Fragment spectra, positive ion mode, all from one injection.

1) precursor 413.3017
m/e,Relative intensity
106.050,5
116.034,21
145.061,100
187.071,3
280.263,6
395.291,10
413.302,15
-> Ion formula C22H41N2O5+; adduct and structure open. Likely class: Carboxylic acids and derivatives. A better scan would help confirm this. Confidence 0.96. Eluted at 672 s.
Assigned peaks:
106.050 C3H8NO3+
116.034 C4H6NO3+
145.061 C5H9N2O3+
280.263 C18H34NO+ loss of C4H7NO4
395.291 C22H39N2O4+ loss of H2O
413.302 C22H41N2O5+ precursor

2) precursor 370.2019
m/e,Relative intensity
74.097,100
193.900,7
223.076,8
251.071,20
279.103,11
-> Tentative composition C22H28NO4+. This ion alone may not settle the call. Confidence 0.71. Eluted at 660 s.
Assigned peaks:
74.097 C4H12N+
223.076 C15H11O2+ loss of C7H17NO2

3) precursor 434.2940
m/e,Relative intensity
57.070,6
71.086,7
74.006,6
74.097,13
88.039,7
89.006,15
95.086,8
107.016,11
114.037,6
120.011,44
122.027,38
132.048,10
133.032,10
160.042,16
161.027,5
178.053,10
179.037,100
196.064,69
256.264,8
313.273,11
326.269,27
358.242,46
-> [M+H]+ of C22H43NO5S; a weak lead is CCCCCCCCCCCCCCCC(=O)NC(CSCC(O)CO)C(=O)O or something close to it. Likely class: Carboxylic acids and derivatives. Confidence 0.51. Eluted at 691 s.
Chance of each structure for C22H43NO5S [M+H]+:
CCCCCCCCCCCCCCCC(=O)NC(CSCC(O)CO)C(=O)O, p=51%
CCCCCCCCCCCCCCCC(=O)NC(CSC(CO)CO)C(=O)O, p=9%
other, p=40%
Assigned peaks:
57.070 C4H9+
71.086 C5H11+
74.006 C2H4NS+
74.097 C4H12N+
88.039 C3H6NO2+
89.006 C3H5OS+
95.086 C7H11+
107.016 C3H7O2S+
114.037 C5H8NS+
120.011 C3H6NO2S+
122.027 C3H8NO2S+
132.048 C5H10NOS+
133.032 C5H9O2S+
160.042 C6H10NO2S+
161.027 C6H9O3S+
178.053 C6H12NO3S+
179.037 C6H11O4S+
196.064 C6H14NO4S+
256.264 C16H34NO+ loss of C6H10O4S
313.273 C19H37O3+ loss of C3H7NO2S
326.269 C19H36NO3+ loss of C3H8O2S
358.242 C19H36NO3S+ loss of C3H8O2

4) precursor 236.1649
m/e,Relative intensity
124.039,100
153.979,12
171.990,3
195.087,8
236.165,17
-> Likely formula C14H21NO2 ([M+H]+, ion C14H22NO2+). Confidence 0.89. Eluted at 668 s.
Chance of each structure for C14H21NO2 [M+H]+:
octyl pyridine-4-carboxylate, CCCCCCCCOC(=O)c1ccncc1, p=29%
2-methyl-heptyl isonicotinate, CCCCCC(C)COC(=O)c1ccncc1, p=14%
other, p=57%
Assigned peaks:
124.039 C6H6NO2+ loss of C8H16
236.165 C14H22NO2+ precursor

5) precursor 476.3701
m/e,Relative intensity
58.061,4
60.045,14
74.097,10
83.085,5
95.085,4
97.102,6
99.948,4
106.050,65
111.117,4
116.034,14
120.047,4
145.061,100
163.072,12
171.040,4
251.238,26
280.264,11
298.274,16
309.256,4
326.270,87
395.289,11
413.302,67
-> Likely formula C24H46N2O6 ([M+NH4]+, ion C24H50N3O6+). Confidence 0.73. Eluted at 678 s.
Assigned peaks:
60.045 C2H6NO+
74.097 C4H12N+
83.085 C6H11+
95.085 C7H11+
97.102 C7H13+
106.050 C3H8NO3+
111.117 C8H15+
116.034 C4H6NO3+
145.061 C5H9N2O3+
163.072 C5H11N2O4+
171.040 C6H7N2O4+
251.238 C17H31O+
280.264 C18H34NO+ loss of C6H16N2O5
298.274 C18H36NO2+ loss of C6H14N2O4
326.270 C19H36NO3+ loss of C5H14N2O3
413.302 C22H41N2O5+ loss of C2H9NO

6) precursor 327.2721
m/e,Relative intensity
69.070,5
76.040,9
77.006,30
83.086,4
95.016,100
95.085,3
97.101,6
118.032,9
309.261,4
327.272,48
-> Not annotated. Eluted at 688 s.

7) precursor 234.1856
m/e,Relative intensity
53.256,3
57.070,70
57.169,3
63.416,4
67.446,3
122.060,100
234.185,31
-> Likely formula C15H23NO ([M+H]+, ion C15H24NO+). Confidence 0.86. Eluted at 657 s.
Assigned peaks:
57.070 C4H9+ loss of C11H15NO
122.060 C7H8NO+ loss of C8H16
234.185 C15H24NO+ precursor

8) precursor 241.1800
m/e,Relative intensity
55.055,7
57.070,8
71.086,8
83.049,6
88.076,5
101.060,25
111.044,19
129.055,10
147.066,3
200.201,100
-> Ion formula C14H25O3+; adduct and structure open. This ion alone may not settle the call. Much of the strong signal is not assigned to this ion. Eluted at 646 s.

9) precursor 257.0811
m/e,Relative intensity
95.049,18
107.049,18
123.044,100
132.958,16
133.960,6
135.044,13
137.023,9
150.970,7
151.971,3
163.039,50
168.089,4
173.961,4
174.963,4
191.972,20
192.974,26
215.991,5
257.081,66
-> [M+H]+ of C15H12O4; best candidate, uncertain: Dihydrodaidzein, O=C1c2ccc(O)cc2OCC1c1ccc(O)cc1. Likely class: Isoflavonoids. Confidence 0.53. Eluted at 401 s.
Chance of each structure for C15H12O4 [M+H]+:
Dihydrodaidzein, O=C1c2ccc(O)cc2OCC1c1ccc(O)cc1, p=53%
5-hydroxy-3-(4-hydroxyphenyl)-2,3-dihydrochromen-4-one, O=C1c2c(O)cccc2OCC1c1ccc(O)cc1, p=5%
other, p=42%
Assigned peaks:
95.049 C6H7O+ loss of C9H6O3
107.049 C7H7O+ loss of C8H6O3
123.044 C7H7O2+ loss of C8H6O2
135.044 C8H7O2+ loss of C7H6O2
137.023 C7H5O3+ loss of C8H8O
163.039 C9H7O3+ loss of C6H6O
257.081 C15H13O4+ precursor

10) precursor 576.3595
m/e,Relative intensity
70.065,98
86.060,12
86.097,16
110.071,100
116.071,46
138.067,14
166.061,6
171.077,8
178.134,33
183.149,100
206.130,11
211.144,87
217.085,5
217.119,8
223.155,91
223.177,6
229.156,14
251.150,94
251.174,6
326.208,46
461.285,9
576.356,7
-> Not annotated. Eluted at 41 s.

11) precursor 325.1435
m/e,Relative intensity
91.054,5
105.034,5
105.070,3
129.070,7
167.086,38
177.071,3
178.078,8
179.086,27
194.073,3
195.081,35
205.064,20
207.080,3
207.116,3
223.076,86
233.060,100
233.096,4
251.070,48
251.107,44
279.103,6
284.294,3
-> Likely formula C20H20O4 ([M+H]+, ion C20H21O4+). Confidence 0.97. Eluted at 663 s.
Chance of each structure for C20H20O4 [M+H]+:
diethyl (E)-2,3-diphenylbut-2-enedioate, CCOC(=O)C(=C(C(=O)OCC)c1ccccc1)c1ccccc1, p=34%
other, p=66%
Assigned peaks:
91.054 C7H7+
105.034 C7H5O+
129.070 C10H9+ loss of C10H12O4
167.086 C13H11+ loss of C7H10O4
179.086 C14H11+ loss of C6H10O4
195.081 C14H11O+ loss of C6H10O3
205.064 C15H9O+ loss of C5H12O3
223.076 C15H11O2+ loss of C5H10O2
233.096 C17H13O+ loss of C3H8O3
251.070 C16H11O3+ loss of C4H10O
251.107 C17H15O2+ loss of C3H6O2
279.103 C18H15O3+ loss of C2H6O

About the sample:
Species: Alistipes finegoldii
Mass spectrometer: Q Exactive
Run details: setting: anaerobic; time: 72 h; extract: methanol-water 1:1; material: bacterial culture; medium: PBS 1x enriched with chemical compounds; method: reverse phase C18, positive mode, Q Exactive
Dataset: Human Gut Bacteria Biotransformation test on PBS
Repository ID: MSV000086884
